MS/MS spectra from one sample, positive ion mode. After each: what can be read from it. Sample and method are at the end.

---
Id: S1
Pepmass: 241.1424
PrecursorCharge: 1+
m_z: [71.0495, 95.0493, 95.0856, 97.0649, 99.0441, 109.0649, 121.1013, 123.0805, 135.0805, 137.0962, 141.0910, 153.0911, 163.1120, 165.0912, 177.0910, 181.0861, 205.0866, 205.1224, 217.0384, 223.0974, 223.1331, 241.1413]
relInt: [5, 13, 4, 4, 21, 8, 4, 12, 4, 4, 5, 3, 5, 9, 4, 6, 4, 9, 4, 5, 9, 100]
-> Precursor loses H2O to 223.1331, 2 H2O to 205.1224, C6H10O4 to 95.0856. Candidate ion formulas, none certain: C13H21O4+, score 0.86. Assuming C13H21O4+: main product ions: 223.1331 C13H19O3+, 205.1224 C13H17O2+, 181.0861 C10H13O3+, 177.0910 C11H13O2+, 165.0912 C10H13O2+, 163.1120 C11H15O+, 153.0911 C9H13O2+, 141.0910 C8H13O2+, 137.0962 C9H13O+, 109.0649 C7H9O+, 99.0441 C5H7O2+, 97.0649 C6H9O+, 95.0856 C7H11+, 95.0493 C6H7O+, 71.0495 C4H7O+. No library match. tR 108 s.

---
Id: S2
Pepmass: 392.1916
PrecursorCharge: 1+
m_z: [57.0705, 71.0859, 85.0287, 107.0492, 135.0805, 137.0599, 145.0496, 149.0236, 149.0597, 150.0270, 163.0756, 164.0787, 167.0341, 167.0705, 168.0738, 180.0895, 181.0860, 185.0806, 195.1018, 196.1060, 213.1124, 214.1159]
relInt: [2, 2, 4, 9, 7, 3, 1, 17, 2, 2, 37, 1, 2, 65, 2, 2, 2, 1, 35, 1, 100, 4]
label: [null, null, null, "C7H7O+", null, null, null, "C8H5O3+", null, null, "C10H11O2+", null, null, "C9H11O3+", null, null, null, null, "C11H15O3+", null, "C11H17O4+", null]
-> Tentatively Dihydrosyringin, COc1cc(CCCO)cc(OC)c1OC1OC(CO)C(O)C(O)C1O or a related isomer (C17H26O9, [M+NH4]+). Class: Organooxygen compounds. tR 101 s.
Structure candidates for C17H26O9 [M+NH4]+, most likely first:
Dihydrosyringin, COc1cc(CCCO)cc(OC)c1OC1OC(CO)C(O)C(O)C1O (0.62)
something else (0.38)

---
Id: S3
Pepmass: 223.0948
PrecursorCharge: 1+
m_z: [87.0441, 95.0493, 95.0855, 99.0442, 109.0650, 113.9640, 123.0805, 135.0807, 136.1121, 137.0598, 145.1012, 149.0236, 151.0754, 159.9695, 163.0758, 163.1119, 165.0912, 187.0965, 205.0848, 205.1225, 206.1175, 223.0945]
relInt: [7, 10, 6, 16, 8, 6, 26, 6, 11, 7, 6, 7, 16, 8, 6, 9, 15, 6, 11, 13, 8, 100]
label: ["C4H7O2+", "C6H7O+", "C7H11+", "C5H7O2+", "C7H9O+", null, null, null, null, "C8H9O2+ (loss of C2H7NaO2)", null, null, "C9H11O2+ (loss of CH5NaO2)", null, "C10H11O2+ (loss of H5NaO2)", null, "C10H13O2+ (loss of H3NaO2)", "C9H15O4+ (loss of CHNa)", "C10H14NaO3+ (loss of H2O)", null, null, "precursor"]
-> Ion formula probably C10H16NaO4+. tR 108 s.

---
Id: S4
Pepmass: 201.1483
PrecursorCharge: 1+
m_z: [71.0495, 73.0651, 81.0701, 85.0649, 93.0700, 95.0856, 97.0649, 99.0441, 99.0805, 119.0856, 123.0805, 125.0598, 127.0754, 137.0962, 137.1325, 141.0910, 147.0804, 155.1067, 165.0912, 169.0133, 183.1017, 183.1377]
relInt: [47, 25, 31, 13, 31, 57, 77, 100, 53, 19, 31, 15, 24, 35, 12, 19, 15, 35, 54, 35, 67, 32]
label: ["C4H7O+", "C4H9O+", "C6H9+", "C5H9O+", "C7H9+", "C7H11+", "C6H9O+", "C5H7O2+", "C6H11O+", "C9H11+ (loss of C2H10O3)", null, null, "C7H11O2+ (loss of C4H10O)", "C9H13O+ (loss of C2H8O2)", "C10H17+ (loss of CH2O2 + H2O)", "C8H13O2+ (loss of C3H8O)", null, "C9H15O2+ (loss of C2H6O)", null, null, null, "C11H19O2+ (loss of H2O)"]
-> C11H21O3+; most likely C11H20O3 as [M+H]+. No structure assigned. tR 102 s.

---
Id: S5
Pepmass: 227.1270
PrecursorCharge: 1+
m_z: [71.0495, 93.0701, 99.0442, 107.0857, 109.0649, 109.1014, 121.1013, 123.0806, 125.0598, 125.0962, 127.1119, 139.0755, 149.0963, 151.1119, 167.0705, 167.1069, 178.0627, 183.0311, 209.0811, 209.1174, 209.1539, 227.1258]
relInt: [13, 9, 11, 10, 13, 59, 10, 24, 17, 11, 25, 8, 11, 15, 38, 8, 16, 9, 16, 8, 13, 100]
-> Precursor loses H2O to 209.1174, C2H4O2 to 167.1069. Candidate ion formulas, none certain: C12H19O4+, score 0.87. Assuming C12H19O4+: fragments: 209.1174 C12H17O3+, 167.1069 C10H15O2+, 167.0705 C9H11O3+, 151.1119 C10H15O+, 139.0755 C8H11O2+, 127.1119 C8H15O+, 125.0598 C7H9O2+, 109.1014 C8H13+, 109.0649 C7H9O+, 107.0857 C8H11+, 99.0442 C5H7O2+, 93.0701 C7H9+, 71.0495 C4H7O+. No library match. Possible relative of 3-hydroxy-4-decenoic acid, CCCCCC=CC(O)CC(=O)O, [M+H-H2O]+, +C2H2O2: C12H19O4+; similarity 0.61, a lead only. tR 99 s.

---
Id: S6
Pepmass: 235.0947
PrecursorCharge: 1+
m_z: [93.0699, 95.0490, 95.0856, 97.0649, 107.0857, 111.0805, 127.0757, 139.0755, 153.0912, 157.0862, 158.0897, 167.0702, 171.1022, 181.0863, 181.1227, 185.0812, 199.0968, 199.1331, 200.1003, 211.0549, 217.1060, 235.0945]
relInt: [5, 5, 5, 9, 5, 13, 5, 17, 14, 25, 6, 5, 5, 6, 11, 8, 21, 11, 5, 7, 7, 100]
label: ["C7H9+", "C6H7O+", "C7H11+", "C6H9O+", "C8H11+", "C7H11O+", "C7H11O2+", "C8H11O2+ (loss of C3H5NaO2)", "C9H13O2+ (loss of C2H3NaO2)", "C8H13O3+ (loss of C3H3NaO)", null, "C9H11O3+ (loss of C2H5NaO)", "C9H15O3+ (loss of C2HNaO)", "C10H13O3+ (loss of CH3NaO)", null, "C9H13O4+ (loss of C2H3Na)", "C10H15O4+ (loss of CHNa)", null, null, null, null, "precursor"]
-> Ion formula probably C11H16NaO4+. tR 100 s.

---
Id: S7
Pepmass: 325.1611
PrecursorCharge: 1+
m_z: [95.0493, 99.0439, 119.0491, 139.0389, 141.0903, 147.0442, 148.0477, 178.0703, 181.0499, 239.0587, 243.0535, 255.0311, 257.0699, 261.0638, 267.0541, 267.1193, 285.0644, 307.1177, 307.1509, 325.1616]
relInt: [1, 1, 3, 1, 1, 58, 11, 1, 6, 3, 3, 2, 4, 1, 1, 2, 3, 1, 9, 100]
label: [null, null, "C8H7O+", null, null, "C9H7O2+", null, null, null, null, null, null, null, null, null, null, null, null, "C15H24NaO5+ (loss of H2O)", "precursor"]
-> C15H26NaO6+; most likely C15H26O6 as [M+Na]+. No structure assigned. A better scan would help confirm this. tR 93 s.

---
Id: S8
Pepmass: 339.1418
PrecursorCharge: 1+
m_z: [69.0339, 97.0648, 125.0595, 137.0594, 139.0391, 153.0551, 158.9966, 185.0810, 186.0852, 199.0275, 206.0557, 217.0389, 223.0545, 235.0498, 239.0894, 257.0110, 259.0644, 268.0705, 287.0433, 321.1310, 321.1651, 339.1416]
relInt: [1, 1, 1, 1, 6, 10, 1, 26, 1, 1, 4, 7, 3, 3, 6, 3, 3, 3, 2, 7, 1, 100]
label: ["C4H5O+", "C6H9O+", "C7H9O2+", "C8H9O2+", "C7H7O3+", "C8H9O3+", null, "C9H13O4+", null, null, "C9H11NaO4+•", null, null, null, "C10H16NaO5+", null, null, null, null, "C15H22NaO6+ (loss of H2O)", null, "precursor"]
-> C15H24NaO7+; most likely C15H24O7 as [M+Na]+. No structure assigned. tR 103 s.

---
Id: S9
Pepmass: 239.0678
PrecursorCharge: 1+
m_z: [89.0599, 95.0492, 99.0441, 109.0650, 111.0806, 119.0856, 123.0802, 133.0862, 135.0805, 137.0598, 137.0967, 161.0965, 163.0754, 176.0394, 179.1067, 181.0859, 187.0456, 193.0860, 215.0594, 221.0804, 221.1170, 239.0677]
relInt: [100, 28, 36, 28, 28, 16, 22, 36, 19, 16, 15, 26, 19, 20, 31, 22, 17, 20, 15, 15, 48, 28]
label: ["C4H9O2+", "C6H7O+", "C5H7O2+", "C7H9O+", "C7H11O+", "C9H11+", null, null, null, "C8H9O2+", "C9H13O+", null, "C10H11O2+ (loss of H5KO2)", null, null, "C10H13O3+ (loss of H3KO)", null, null, null, null, null, "precursor"]
-> C10H16KO4+; most likely C10H16O4 as [M+K]+. No structure assigned. tR 94 s.

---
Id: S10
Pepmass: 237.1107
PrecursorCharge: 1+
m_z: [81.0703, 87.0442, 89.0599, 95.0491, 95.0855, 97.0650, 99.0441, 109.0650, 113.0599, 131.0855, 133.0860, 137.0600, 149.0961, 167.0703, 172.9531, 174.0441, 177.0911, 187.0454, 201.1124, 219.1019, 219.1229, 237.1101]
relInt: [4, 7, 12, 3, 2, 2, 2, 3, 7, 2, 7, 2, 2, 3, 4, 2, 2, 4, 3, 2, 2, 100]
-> Low-mass fragments fit 131.0855 C10H11+, 113.0599 C6H9O2+, 109.0650 C7H9O+, 97.0650 C6H9O+, 95.0855 C7H11+, 89.0599 C4H9O2+, 87.0442 C4H7O2+, 81.0703 C6H9+. Possible markers: 89.0599 (polyethylene glycol unit). Formula: undetermined. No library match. tR 97 s.

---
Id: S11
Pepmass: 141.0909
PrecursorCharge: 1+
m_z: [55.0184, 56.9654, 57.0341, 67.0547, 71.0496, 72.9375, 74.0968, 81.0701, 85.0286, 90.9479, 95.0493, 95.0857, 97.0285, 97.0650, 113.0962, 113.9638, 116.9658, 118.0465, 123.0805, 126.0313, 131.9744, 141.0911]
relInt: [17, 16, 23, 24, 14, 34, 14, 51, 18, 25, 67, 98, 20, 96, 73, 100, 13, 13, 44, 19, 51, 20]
label: ["C3H3O+ (loss of C5H10O)", null, "C3H5O+ (loss of C5H8O)", "C5H7+ (loss of C3H6O2)", "C4H7O+ (loss of C4H6O)", null, null, "C6H9+ (loss of C2H4O2)", "C4H5O2+ (loss of C4H8)", null, "C6H7O+ (loss of C2H6O)", "C7H11+ (loss of CH2O2)", "C5H5O2+ (loss of C3H8)", "C6H9O+ (loss of C2H4O)", "C7H13O+ (loss of CO)", null, null, null, null, null, null, "precursor"]
-> Composition C8H13O2+; not identified further. May be an in-source fragment. tR 94 s.

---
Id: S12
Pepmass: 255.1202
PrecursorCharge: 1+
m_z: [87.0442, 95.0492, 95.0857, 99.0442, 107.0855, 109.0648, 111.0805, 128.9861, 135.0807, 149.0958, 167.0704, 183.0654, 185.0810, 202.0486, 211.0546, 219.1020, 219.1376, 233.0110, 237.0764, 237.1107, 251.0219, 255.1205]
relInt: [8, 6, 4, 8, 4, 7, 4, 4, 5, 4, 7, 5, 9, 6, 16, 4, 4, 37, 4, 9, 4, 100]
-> Ion formula probably C11H20NaO5+. A better scan would help confirm this. tR 103 s.

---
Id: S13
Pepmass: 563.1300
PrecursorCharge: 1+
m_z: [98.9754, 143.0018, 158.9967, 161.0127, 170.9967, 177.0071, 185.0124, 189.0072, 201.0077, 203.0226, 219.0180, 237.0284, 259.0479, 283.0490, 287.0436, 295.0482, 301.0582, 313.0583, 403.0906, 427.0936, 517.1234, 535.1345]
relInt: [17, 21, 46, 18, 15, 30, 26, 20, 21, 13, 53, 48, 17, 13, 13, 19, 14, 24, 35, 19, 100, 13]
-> Precursor loses CO to 535.1345, CH2O2 to 517.1234. Formula: undetermined. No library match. tR 104 s.

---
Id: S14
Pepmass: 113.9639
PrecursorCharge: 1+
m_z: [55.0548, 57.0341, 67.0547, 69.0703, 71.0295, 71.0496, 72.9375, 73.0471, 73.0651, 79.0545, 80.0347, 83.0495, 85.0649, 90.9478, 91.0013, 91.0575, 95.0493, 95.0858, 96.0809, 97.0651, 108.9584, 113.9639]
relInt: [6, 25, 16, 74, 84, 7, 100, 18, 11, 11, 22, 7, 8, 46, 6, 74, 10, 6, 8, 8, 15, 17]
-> Probably not a sample metabolite as such: iron adduct ion, FeC2H4NO+. A better scan would help confirm this. tR 99 s.

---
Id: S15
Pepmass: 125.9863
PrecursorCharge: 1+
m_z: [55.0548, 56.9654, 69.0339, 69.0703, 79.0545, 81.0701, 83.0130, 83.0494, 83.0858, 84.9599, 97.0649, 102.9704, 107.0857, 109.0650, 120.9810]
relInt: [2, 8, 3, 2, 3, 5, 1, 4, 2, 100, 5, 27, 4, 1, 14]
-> Probably not a sample metabolite as such: calcium adduct ion, CaC3H4NO2+. tR 97 s.

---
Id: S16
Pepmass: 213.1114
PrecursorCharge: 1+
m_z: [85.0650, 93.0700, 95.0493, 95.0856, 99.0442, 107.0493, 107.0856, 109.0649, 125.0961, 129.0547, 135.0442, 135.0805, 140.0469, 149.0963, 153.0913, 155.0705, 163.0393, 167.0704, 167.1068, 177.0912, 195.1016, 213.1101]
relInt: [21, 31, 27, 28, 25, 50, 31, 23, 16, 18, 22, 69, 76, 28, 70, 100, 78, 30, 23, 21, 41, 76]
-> Precursor loses H2O to 195.1016, CH2O2 to 167.1068, C2H6O to 167.0704, C2H4O2 to 153.0913. Low-mass fragments fit 155.0705 C8H11O3+, 109.0649 C7H9O+, 107.0856 C8H11+, 95.0856 C7H11+, 95.0493 C6H7O+, 93.0700 C7H9+, 85.0650 C5H9O+. Formula: undetermined. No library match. tR 97 s.

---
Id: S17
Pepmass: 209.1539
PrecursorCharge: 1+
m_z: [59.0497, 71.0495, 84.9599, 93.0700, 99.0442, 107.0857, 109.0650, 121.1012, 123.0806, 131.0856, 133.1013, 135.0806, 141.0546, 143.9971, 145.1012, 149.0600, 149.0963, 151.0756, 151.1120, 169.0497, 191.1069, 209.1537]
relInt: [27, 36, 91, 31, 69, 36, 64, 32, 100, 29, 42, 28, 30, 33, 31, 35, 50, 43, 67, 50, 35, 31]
label: ["C3H7O+", "C4H7O+", null, "C7H9+", "C5H7O2+", "C8H11+", "C7H9O+", null, null, "C10H11+ (loss of C3H10O2)", null, null, null, null, "C11H13+ (loss of C2H8O2)", null, null, "C9H11O2+ (loss of C4H10)", "C10H15O+ (loss of C3H6O)", null, null, "precursor"]
-> C13H21O2+; most likely C13H20O2 as [M+H]+. No structure assigned. tR 96 s.

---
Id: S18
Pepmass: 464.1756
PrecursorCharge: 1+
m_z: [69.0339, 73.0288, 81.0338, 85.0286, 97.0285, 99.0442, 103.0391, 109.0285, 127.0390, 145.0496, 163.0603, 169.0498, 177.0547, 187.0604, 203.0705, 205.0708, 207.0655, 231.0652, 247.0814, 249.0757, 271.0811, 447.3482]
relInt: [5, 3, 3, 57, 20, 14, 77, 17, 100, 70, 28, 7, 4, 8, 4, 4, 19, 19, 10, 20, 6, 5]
label: ["C4H5O+", null, null, "C4H5O2+", "C5H5O2+", "C5H7O2+", "C4H7O3+", "C6H5O2+", "C6H7O3+", "C6H9O4+", "C6H11O5+", "C8H9O4+", null, "C8H11O5+", null, null, "C11H11O4+", "C13H11O4+", "C10H15O7+", "C13H13O5+", "C12H15O7+", null]
-> Tentatively COc1cc(OC2OC(COC(=O)CC(C)(O)CC(=O)O)C(O)C(O)C2O)ccc1O or a related isomer (C19H26O12, [M+NH4]+). tR 107 s.
Structure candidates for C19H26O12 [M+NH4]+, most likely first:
COc1cc(OC2OC(COC(=O)CC(C)(O)CC(=O)O)C(O)C(O)C2O)ccc1O (0.28)
something else (0.72)

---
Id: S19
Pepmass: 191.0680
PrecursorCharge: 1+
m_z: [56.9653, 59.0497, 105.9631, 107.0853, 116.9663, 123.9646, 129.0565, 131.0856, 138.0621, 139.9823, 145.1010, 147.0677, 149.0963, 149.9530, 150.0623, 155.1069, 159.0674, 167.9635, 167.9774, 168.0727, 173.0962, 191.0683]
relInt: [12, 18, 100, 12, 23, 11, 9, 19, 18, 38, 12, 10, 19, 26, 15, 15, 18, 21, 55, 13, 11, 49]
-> Ion formula probably C9H12NaO3+. A better scan would help confirm this. Some main peaks are unassigned, so the spectrum may be mixed. tR 100 s.

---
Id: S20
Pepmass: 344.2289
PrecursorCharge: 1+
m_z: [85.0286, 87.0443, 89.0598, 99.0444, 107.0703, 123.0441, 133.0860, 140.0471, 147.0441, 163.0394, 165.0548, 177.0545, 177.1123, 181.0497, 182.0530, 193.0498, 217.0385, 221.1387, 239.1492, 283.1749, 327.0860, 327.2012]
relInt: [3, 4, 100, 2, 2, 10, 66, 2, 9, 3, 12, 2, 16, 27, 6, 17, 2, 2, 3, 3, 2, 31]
label: [null, null, "C4H9O2+ (piece *CCOCCO)", null, null, "C7H7O2+", null, null, "C9H7O2+", null, "C9H9O3+", null, "C8H17O4+ (piece *CCOCCOCCOCCO)", null, null, null, null, null, null, null, null, "C14H31O8+ (loss of NH3)"]
-> [M+NH4]+ of C14H30O8, probably heptaethylene glycol, OCCOCCOCCOCCOCCOCCOCCO. tR 103 s.
Structure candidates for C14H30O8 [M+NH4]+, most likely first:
heptaethylene glycol, OCCOCCOCCOCCOCCOCCOCCO (0.80)
something else (0.20)

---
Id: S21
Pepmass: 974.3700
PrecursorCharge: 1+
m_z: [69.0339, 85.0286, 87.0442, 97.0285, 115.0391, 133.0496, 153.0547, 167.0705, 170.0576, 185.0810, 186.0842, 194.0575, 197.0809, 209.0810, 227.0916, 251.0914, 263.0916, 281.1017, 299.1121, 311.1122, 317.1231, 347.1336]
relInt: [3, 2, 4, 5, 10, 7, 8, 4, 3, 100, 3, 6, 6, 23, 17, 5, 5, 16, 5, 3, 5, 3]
label: [null, null, null, "C5H5O2+", "C5H7O3+", "C5H9O4+", "C8H9O3+", null, null, "C9H13O4+", null, null, "C10H13O4+", "C11H13O4+", "C11H15O5+", "C13H15O5+", "C14H15O5+", "C14H17O6+", "C14H19O7+", null, "C14H21O8+", null]
-> Ion formula probably C40H64NO26+. tR 109 s.

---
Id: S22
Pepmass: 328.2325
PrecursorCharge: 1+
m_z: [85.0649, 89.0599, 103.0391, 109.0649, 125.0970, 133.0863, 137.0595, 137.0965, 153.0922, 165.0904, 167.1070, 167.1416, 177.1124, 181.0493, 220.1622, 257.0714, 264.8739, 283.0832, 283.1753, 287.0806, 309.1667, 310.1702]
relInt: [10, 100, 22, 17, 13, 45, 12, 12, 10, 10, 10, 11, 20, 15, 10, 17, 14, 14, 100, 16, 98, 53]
label: ["C5H9O+", "C4H9O2+", "C4H7O3+", "C7H9O+", null, null, "C8H9O2+", "C9H13O+", null, "C10H13O2+", "C10H15O2+", null, "C8H17O4+", null, null, null, null, null, "C12H27O7+ (loss of C2H7N)", null, null, null]
-> C14H34NO7+; most likely C14H30O7 as [M+NH4]+. No structure assigned. Class: Organooxygen compounds. A better scan would help confirm this. tR 95 s.
Structure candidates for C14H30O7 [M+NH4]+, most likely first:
CCOCCOCCOCCOCCOCCOCCO (0.31)
CCC(O)COCCOCCOCCOCCOCCO (0.03)
something else (0.66)

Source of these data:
Organism or sample type: Homo sapiens
Mass spectrometer: Q Exactive
Preparation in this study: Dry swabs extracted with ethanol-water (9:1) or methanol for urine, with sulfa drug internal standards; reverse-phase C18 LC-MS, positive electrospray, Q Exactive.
Extract: ethanol-water (9:1)
Clinical group: healthy
Material: oral cavity
Method: C18 positive ESI, Q Exactive
Data set: Amerindians UrbanizationGradient
Tags: feces, urine, skin, urban
